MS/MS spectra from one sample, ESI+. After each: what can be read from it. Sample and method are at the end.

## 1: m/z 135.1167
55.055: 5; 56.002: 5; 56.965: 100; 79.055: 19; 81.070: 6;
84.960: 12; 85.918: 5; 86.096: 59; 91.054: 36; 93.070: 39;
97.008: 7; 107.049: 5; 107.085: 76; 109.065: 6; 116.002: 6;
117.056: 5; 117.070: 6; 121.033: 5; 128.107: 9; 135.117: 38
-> Precursor loses C2H4 to 107.085, C3H6 to 93.070, C4H8 to 79.055. By mass alone: 107.085 C8H11+, 93.070 C7H9+, 91.054 C7H7+, 81.070 C6H9+, 79.055 C6H7+. Often a marker: 91.054 (benzyl or tropylium); isomers are possible. No formula scored well. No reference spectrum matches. Eluted at 133 s.

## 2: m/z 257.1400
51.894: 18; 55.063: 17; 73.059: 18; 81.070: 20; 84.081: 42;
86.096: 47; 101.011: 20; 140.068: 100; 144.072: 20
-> By mass alone: 86.096 C5H12N+, 84.081 C5H10N+, 81.070 C6H9+. Often a marker: 86.096 (leucine or isoleucine immonium), 84.081 (lysine or pipecolate immonium); isomers are possible. No formula scored well. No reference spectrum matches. Eluted at 138 s.

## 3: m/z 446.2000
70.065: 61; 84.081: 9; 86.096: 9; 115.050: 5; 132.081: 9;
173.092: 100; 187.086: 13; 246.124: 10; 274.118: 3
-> By mass alone: 173.092 C7H13N2O3+, 132.081 C9H10N+, 86.096 C5H12N+, 84.081 C5H10N+, 70.065 C4H8N+. Often a marker: 70.065 (proline immonium); isomers are possible. No formula scored well. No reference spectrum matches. Eluted at 138 s.

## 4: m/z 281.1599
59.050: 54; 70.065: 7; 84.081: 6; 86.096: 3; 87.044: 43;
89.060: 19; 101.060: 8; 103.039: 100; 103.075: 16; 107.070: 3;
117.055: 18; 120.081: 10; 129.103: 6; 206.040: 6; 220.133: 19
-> By mass alone: 129.103 C6H13N2O+, 120.081 C8H10N+, 117.055 C5H9O3+, 103.075 C5H11O2+, 103.039 C4H7O3+, 101.060 C5H9O2+, 89.060 C4H9O2+, 87.044 C4H7O2+, 84.081 C5H10N+, 70.065 C4H8N+, 59.050 C3H7O+. Often a marker: 89.060 (polyethylene glycol unit); isomers are possible. Candidate ion formulas, none certain: C12H25O7+ (67% of fragment height); C13H21N4O3+ (90% of fragment height). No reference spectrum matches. Eluted at 143 s.

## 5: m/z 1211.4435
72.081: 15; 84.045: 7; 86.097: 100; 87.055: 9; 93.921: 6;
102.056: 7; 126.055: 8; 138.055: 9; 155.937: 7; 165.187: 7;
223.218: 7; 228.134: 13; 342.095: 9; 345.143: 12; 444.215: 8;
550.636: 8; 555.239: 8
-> By mass alone: 138.055 C7H8NO2+, 126.055 C6H8NO2+, 87.055 C3H7N2O+, 86.097 C5H12N+, 84.045 C4H6NO+, 72.081 C4H10N+. Often a marker: 86.097 (leucine or isoleucine immonium); isomers are possible. No formula scored well. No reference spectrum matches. Eluted at 147 s.

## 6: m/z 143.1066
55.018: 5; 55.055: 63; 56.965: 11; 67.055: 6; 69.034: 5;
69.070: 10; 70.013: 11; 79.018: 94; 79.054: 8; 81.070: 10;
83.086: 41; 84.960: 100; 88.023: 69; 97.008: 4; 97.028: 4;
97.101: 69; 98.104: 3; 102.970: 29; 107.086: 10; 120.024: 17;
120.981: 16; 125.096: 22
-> Ion C8H15O2+, likely [M+H]+ of C8H14O2; structure open. Much of the strong signal is not assigned to this ion. Eluted at 162 s.

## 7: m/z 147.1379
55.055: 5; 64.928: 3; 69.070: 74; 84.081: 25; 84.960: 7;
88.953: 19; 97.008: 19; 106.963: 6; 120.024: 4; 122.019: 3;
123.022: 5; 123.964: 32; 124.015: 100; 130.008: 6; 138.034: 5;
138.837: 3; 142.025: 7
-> No formula scored well. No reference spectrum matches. Eluted at 168 s.

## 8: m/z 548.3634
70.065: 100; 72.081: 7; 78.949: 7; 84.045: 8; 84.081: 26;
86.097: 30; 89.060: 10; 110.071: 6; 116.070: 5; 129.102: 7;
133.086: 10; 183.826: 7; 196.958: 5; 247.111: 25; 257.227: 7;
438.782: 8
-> Composition C24H54NO12+; not identified further. This scan alone may not settle the call. Eluted at 173 s.
Annotated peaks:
- 257.227 = C19H29+
- 247.111 = C18H15O+
- 133.086 = C6H13O3+
- 89.060 = C4H9O2+

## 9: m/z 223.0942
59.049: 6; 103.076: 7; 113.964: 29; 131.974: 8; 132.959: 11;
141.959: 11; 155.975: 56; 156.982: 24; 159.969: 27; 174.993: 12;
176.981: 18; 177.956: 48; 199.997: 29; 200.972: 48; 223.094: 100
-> Best ion formula, uncertain: C10H16NaO4+. Another ion of the same compound would help confirm this. Much of the strong signal is not assigned to this ion. Eluted at 178 s.

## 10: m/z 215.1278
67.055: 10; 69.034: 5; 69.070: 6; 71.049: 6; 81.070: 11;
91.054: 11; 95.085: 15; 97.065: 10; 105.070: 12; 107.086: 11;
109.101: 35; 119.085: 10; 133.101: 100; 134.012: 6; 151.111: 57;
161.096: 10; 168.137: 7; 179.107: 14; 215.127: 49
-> Tentatively the lipid FA 11:2;O2 (C11H18O4, [M+H]+). Eluted at 191 s.
Annotated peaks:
- 215.127 = C11H19O4+ precursor
- 179.107 = C11H15O2+ (2 H2O lost)
- 161.096 = C11H13O+ (3 H2O lost)
- 151.111 = C10H15O+ (CH2O2 + H2O lost)
- 133.101 = C10H13+ (CH6O4 lost)
- 119.085 = C9H11+ (C2H8O4 lost)
- 109.101 = C8H13+ (C3H6O4 lost)
- 107.086 = C8H11+ (C3H8O4 lost)
- 105.070 = C8H9+ (C3H10O4 lost)
- 97.065 = C6H9O+ (C5H10O3 lost)
- 95.085 = C7H11+ (C4H8O4 lost)
- 91.054 = C7H7+ (C4H12O4 lost)
- 81.070 = C6H9+ (C5H10O4 lost)
- 71.049 = C4H7O+ (C7H12O3 lost)
- 69.070 = C5H9+ (C6H10O4 lost)
- 69.034 = C4H5O+ (C7H14O3 lost)
- 67.055 = C5H7+ (C6H12O4 lost)

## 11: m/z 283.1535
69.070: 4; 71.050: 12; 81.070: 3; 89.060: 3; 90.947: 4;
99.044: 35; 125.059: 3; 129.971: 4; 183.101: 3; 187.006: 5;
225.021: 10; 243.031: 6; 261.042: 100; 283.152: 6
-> Best ion formula, uncertain: C15H23O5+. Another ion of the same compound would help confirm this. Much of the strong signal is not assigned to this ion. Eluted at 191 s.

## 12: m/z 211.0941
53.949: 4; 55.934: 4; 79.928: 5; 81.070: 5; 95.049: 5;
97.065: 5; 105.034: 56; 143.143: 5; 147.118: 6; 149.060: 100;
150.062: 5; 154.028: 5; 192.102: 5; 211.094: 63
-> Composition C9H16NaO4+; not identified further. Another ion of the same compound would help confirm this. Eluted at 193 s.

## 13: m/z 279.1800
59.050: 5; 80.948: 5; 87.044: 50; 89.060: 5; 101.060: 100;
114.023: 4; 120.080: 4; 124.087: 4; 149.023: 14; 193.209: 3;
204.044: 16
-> Ion C13H27O6+, likely [M+H]+ of C13H26O6; structure open. Eluted at 195 s.
Annotated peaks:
- 101.060 = C5H9O2+ (C8H18O4 lost)
- 89.060 = C4H9O2+ (C9H18O4 lost)
- 87.044 = C4H7O2+ (C9H20O4 lost)
- 59.050 = C3H7O+

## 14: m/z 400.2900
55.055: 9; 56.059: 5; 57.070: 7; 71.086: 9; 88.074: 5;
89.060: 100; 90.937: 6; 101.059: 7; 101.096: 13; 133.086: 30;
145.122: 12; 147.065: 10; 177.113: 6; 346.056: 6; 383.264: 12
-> Likely CCCCOCCOCCOCCOCCOCCOCCOCCO (C18H38O8, [M+NH4]+). Eluted at 228 s.
Possible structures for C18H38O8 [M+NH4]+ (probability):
- CCCCOCCOCCOCCOCCOCCOCCOCCO, p=70%
- something else, p=30%
Annotated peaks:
- 383.264 = C18H39O8+ (NH3 lost)
- 147.065 = C6H11O4+
- 145.122 = C8H17O2+
- 133.086 = C6H13O3+
- 101.096 = C6H13O+
- 101.059 = C5H9O2+
- 89.060 = C4H9O2+
- 71.086 = C5H11+
- 57.070 = C4H9+
- 55.055 = C4H7+

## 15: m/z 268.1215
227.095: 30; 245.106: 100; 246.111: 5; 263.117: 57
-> Reads as metal adduct ion. Eluted at 228 s.

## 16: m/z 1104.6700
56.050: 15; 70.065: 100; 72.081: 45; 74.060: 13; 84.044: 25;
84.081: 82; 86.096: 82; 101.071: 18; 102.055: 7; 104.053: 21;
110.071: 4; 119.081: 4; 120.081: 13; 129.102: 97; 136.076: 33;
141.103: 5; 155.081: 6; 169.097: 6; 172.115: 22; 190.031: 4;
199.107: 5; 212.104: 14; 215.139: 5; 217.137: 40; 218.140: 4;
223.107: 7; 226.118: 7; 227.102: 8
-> By mass alone: 141.103 C7H13N2O+, 136.076 C8H10NO+, 129.102 C6H13N2O+, 120.081 C8H10N+, 102.055 C4H8NO2+, 101.071 C4H9N2O+, 86.096 C5H12N+, 84.081 C5H10N+, 84.044 C4H6NO+, 74.060 C3H8NO+, 72.081 C4H10N+, 70.065 C4H8N+, 56.050 C3H6N+. Often a marker: 136.076 (tyrosine immonium), 86.096 (leucine or isoleucine immonium), 84.081 (lysine or pipecolate immonium); isomers are possible. No formula scored well. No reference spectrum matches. Eluted at 237 s.

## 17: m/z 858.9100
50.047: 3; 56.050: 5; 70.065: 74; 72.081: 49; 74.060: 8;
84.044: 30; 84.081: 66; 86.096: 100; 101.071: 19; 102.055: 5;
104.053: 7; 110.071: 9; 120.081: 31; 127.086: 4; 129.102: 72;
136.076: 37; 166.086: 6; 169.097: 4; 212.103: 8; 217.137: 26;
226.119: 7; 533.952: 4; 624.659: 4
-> By mass alone: 136.076 C8H10NO+, 129.102 C6H13N2O+, 120.081 C8H10N+, 110.071 C5H8N3+, 102.055 C4H8NO2+, 101.071 C4H9N2O+, 86.096 C5H12N+, 84.081 C5H10N+, 84.044 C4H6NO+, 74.060 C3H8NO+, 72.081 C4H10N+, 70.065 C4H8N+, 56.050 C3H6N+. Often a marker: 136.076 (tyrosine immonium), 120.081 (phenylalanine immonium), 86.096 (leucine or isoleucine immonium); isomers are possible. No formula scored well. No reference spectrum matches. Eluted at 240 s.

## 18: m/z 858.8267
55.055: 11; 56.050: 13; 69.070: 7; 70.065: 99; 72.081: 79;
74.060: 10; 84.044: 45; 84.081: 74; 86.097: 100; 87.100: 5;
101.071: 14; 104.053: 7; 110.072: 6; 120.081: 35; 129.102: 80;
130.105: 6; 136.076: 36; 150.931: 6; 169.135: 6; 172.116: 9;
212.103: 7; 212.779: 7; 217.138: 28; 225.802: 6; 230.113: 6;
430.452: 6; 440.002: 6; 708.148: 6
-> By mass alone: 136.076 C8H10NO+, 129.102 C6H13N2O+, 120.081 C8H10N+, 101.071 C4H9N2O+, 86.097 C5H12N+, 84.081 C5H10N+, 84.044 C4H6NO+, 74.060 C3H8NO+, 72.081 C4H10N+, 70.065 C4H8N+, 69.070 C5H9+, 56.050 C3H6N+, 55.055 C4H7+. Often a marker: 136.076 (tyrosine immonium), 120.081 (phenylalanine immonium), 86.097 (leucine or isoleucine immonium); isomers are possible. No formula scored well. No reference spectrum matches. Eluted at 242 s.

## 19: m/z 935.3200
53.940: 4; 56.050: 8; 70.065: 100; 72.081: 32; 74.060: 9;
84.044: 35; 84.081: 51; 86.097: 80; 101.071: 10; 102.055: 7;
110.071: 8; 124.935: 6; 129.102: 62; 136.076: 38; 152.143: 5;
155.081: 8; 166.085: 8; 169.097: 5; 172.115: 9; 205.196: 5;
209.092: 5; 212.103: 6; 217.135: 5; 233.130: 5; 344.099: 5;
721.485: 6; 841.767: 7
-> By mass alone: 155.081 C7H11N2O2+, 136.076 C8H10NO+, 129.102 C6H13N2O+, 110.071 C5H8N3+, 102.055 C4H8NO2+, 101.071 C4H9N2O+, 86.097 C5H12N+, 84.081 C5H10N+, 84.044 C4H6NO+, 74.060 C3H8NO+, 72.081 C4H10N+, 70.065 C4H8N+, 56.050 C3H6N+. Often a marker: 136.076 (tyrosine immonium), 86.097 (leucine or isoleucine immonium), 84.081 (lysine or pipecolate immonium); isomers are possible. No formula scored well. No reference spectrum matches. Eluted at 244 s.

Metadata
Sample origin: Homo sapiens
Instrument: Q Exactive
Sample: time: 12:00 h; extract: 80% methanol; material: saliva
Data set: SEED - Saliva Dataset
Accession: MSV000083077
